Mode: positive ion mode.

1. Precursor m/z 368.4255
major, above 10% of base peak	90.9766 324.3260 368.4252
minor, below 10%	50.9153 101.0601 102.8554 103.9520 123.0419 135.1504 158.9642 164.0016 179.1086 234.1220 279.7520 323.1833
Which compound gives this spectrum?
Ion formula probably C25H54N+. RT = 3.9 min

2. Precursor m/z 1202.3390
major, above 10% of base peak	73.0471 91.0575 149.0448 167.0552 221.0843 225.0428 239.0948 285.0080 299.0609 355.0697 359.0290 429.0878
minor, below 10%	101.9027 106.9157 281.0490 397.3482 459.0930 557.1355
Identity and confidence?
Likely siloxane background ion. RT = 3.9 min

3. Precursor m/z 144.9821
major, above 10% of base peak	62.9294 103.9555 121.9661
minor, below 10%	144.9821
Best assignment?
Likely inorganic or metal-containing ion. RT = 4.0 min

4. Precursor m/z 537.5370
major, above 10% of base peak	281.2945 [C18H37N2+] 282.2784 [C18H36NO+] 299.3053 [C18H39N2O+]
minor, below 10%	129.9876 265.9622 283.2829 537.5328 [C34H69N2O2+ (precursor)]
Annotation?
Tentatively N-[2-(hexadecanoylamino)ethyl]hexadecanamide, CCCCCCCCCCCCCCCC(=O)NCCNC(=O)CCCCCCCCCCCCCCC or a related isomer (C34H68N2O2, [M+H]+). Class: Fatty Acyls. RT = 4.0 min.
Possible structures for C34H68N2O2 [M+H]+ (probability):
0.40 N-[2-(hexadecanoylamino)ethyl]hexadecanamide, CCCCCCCCCCCCCCCC(=O)NCCNC(=O)CCCCCCCCCCCCCCC
0.60 not listed

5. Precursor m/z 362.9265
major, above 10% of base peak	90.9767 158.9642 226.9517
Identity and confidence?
Probably not a sample metabolite as such: salt cluster ion, C5H5O10Na6+. RT = 3.8 min

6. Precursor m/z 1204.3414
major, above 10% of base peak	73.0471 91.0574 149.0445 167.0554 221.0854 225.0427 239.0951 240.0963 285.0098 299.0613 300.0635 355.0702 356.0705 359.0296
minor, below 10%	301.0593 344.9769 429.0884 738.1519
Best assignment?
Likely siloxane background ion. RT = 3.8 min

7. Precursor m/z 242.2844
major, above 10% of base peak	57.0703 [C4H9+] 242.2841 [C16H36N+ (precursor)]
minor, below 10%	62.9823 63.9546 71.0858 [C5H11+] 85.1013 [C6H13+] 106.9502 113.1137 142.1589 [C9H20N+] 156.1329 175.0346 226.0818
What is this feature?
Ion formula probably C16H36N+. The call may need more than this one scan. RT = 3.9 min

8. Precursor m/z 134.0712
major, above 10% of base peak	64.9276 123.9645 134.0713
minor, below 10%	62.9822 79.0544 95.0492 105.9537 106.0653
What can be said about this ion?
The ion is C7H8N3+. RT = 3.8 min

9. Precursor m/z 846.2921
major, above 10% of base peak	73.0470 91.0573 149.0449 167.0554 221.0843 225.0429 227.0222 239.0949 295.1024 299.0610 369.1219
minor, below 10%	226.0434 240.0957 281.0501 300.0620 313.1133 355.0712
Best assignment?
Likely siloxane background ion. RT = 4.2 min

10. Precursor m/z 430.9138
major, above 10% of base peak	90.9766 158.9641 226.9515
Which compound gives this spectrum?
Probably not a sample metabolite as such: salt cluster ion, C6H6O12Na7+. RT = 4.2 min

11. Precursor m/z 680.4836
major, above 10% of base peak	57.0704 [C4H9+ (piece *C(C)(C)C)] 327.0786 383.1405 [C22H24O4P+] 439.2038 [C26H32O4P+] 495.2663 [C30H40O4P+] 496.2699 551.3275 [C34H48O4P+] 607.3906 [C38H56O4P+ (loss of C4H11N)]
minor, below 10%	91.0530 384.1430 440.2065 552.3314 608.3963 663.4533 [C42H64O4P+ (loss of NH3)]
Identity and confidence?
[M+NH4]+ of C42H63O4P, probably Tris(2,4-di-tert-butylphenyl)phosphate, CC(C)(C)c1ccc(OP(=O)(Oc2ccc(C(C)(C)C)cc2C(C)(C)C)Oc2ccc(C(C)(C)C)cc2C(C)(C)C)c(C(C)(C)C)c1. Class: Organic phosphoric acids and derivatives. RT = 3.7 min.
Possible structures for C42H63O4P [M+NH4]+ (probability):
0.85 Tris(2,4-di-tert-butylphenyl)phosphate, CC(C)(C)c1ccc(OP(=O)(Oc2ccc(C(C)(C)C)cc2C(C)(C)C)Oc2ccc(C(C)(C)C)cc2C(C)(C)C)c(C(C)(C)C)c1
0.15 not listed

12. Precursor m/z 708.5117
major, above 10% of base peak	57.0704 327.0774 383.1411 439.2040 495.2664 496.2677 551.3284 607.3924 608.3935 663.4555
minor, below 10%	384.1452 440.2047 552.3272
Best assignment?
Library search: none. No formula scored well. Neutral losses: C2H7N to 663.4555. RT = 3.7 min

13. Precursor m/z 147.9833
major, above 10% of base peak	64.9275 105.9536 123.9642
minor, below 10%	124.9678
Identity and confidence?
Likely inorganic or metal-containing ion. RT = 4.0 min

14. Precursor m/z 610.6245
major, above 10% of base peak	281.2946 [C18H37N2+] 282.2783 [C18H36NO+] 299.3050 [C18H39N2O+] 309.3257 [C20H41N2+] 310.3093 [C20H40NO+] 327.3368 [C20H43N2O+] 565.5668 [C36H73N2O2+ (loss of C2H7N)]
minor, below 10%	283.2826 311.3138 566.5715
Which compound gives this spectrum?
Ion formula probably C38H80N3O2+. Another ion of the same compound would help confirm this. RT = 3.5 min

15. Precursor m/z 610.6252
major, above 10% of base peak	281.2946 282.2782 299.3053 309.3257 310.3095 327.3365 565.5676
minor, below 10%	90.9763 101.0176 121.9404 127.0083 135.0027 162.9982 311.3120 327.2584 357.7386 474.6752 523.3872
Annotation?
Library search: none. Ranked ion formulas (unconfirmed): C38H80N3O2+ 0.33. Neutral losses: C2H7N to 565.5676. RT = 3.9 min

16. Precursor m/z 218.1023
major, above 10% of base peak	73.0287 [C3H5O2+] 82.9452 86.0602 [C4H8NO+] 87.0442 [C4H7O2+] 90.9766 158.0814 [C7H12NO3+ (loss of C2H4O2)] 172.0966 [C8H14NO3+ (loss of CH2O2)] 195.0016
minor, below 10%	80.9480 101.0598 [C5H9O2+] 107.9672 148.9821 150.9759 150.9980
What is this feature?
C9H16NO5+; most likely C9H15NO5 as [M+H]+. No structure assigned. RT = 3.8 min

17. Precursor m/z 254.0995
major, above 10% of base peak	87.0441 [C4H7O2+] 118.9716 172.0968 [C8H14NO3+ (loss of C2H3NaO2)] 254.0993 [C10H17NNaO5+ (precursor)]
minor, below 10%	186.1126 [C9H16NO3+ (loss of CHNaO2)] 194.0785 [C8H13NNaO3+ (loss of C2H4O2)] 196.1696
Identity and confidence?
Tentatively 2-[acetyl(2-acetyloxyethyl)amino]ethyl acetate, CC(=O)OCCN(CCOC(C)=O)C(C)=O (C10H17NO5, [M+Na]+). Class: Carboxylic acids and derivatives. RT = 4.0 min.
Possible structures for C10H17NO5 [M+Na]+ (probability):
0.65 2-[acetyl(2-acetyloxyethyl)amino]ethyl acetate, CC(=O)OCCN(CCOC(C)=O)C(C)=O
0.35 not listed

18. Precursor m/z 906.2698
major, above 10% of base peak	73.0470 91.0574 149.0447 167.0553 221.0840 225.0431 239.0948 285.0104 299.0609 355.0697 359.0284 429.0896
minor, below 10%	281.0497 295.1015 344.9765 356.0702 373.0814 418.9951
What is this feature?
Likely siloxane background ion. RT = 3.9 min

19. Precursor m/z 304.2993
major, above 10% of base peak	80.0497 [C5H6N+] 91.0543 [C7H7+] 182.1176 304.2994 [C21H38N+ (precursor)]
minor, below 10%	57.0703 [C4H9+] 58.0656 [C3H8N+] 71.0859 [C5H11+] 82.0652 [C5H8N+] 90.9767 105.0338 108.0807 113.0597 150.0914 183.1212 212.2377 [C14H30N+ (loss of C7H8)] 222.9781
Which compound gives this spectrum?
Tentatively Benzododecinium, CCCCCCCCCCCC[N+](C)(C)Cc1ccccc1 or a related isomer (C21H38N, [M]+). RT = 3.6 min.
Possible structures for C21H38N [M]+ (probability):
0.49 Benzododecinium, CCCCCCCCCCCC[N+](C)(C)Cc1ccccc1
0.10 Cetylpyridinium, CCCCCCCCCCCCCCCC[n+]1ccccc1
0.41 not listed

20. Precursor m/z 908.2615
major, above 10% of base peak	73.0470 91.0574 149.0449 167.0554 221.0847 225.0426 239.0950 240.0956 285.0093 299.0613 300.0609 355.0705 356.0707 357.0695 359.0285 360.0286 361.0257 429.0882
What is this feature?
Likely siloxane background ion. RT = 3.9 min

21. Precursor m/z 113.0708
major, above 10% of base peak	69.0450 [C3H5N2+ (loss of C2H4O)] 83.0605 [C4H7N2+ (loss of CH2O)] 113.0709 [C5H9N2O+ (precursor)]
minor, below 10%	72.0809
Identity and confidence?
C5H9N2O+; most likely C5H8N2O as [M+H]+. No structure assigned. RT = 4.0 min

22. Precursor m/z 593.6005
major, above 10% of base peak	309.3253 [C20H41N2+] 310.3093 [C20H40NO+] 327.3367 [C20H43N2O+]
minor, below 10%	311.3132
What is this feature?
[M+H]+ of C38H76N2O2; probably CCCCCCCCCCCCCCCCCC(=O)NCCNC(=O)CCCCCCCCCCCCCCCCC or a near isomer. Class: Fatty Acyls. RT = 4.0 min.
Possible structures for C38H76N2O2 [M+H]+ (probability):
0.75 CCCCCCCCCCCCCCCCCC(=O)NCCNC(=O)CCCCCCCCCCCCCCCCC
0.25 not listed

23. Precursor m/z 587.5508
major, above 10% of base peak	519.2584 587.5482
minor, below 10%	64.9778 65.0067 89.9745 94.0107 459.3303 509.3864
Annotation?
The ion is C36H72N2NaO2+. Another ion of the same compound would help confirm this. RT = 3.9 min

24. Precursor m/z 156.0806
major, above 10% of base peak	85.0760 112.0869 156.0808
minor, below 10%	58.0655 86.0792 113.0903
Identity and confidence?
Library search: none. No formula scored well. RT = 4.0 min

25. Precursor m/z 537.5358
major, above 10% of base peak	281.2950 [C18H37N2+] 282.2787 [C18H36NO+] 299.3064 [C18H39N2O+]
minor, below 10%	129.9880 283.2824 537.5386 [C34H69N2O2+ (precursor)]
What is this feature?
Tentatively N-[2-(hexadecanoylamino)ethyl]hexadecanamide, CCCCCCCCCCCCCCCC(=O)NCCNC(=O)CCCCCCCCCCCCCCC or a related isomer (C34H68N2O2, [M+H]+). Class: Fatty Acyls. RT = 3.6 min.
Possible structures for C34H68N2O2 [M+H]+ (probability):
0.39 N-[2-(hexadecanoylamino)ethyl]hexadecanamide, CCCCCCCCCCCCCCCC(=O)NCCNC(=O)CCCCCCCCCCCCCCC
0.61 not listed

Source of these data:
MS platform: Q Exactive
Study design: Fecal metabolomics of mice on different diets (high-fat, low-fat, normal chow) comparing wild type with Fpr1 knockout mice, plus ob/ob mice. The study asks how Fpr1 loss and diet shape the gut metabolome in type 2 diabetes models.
Run type: blank
Study: SEED - Fpr1
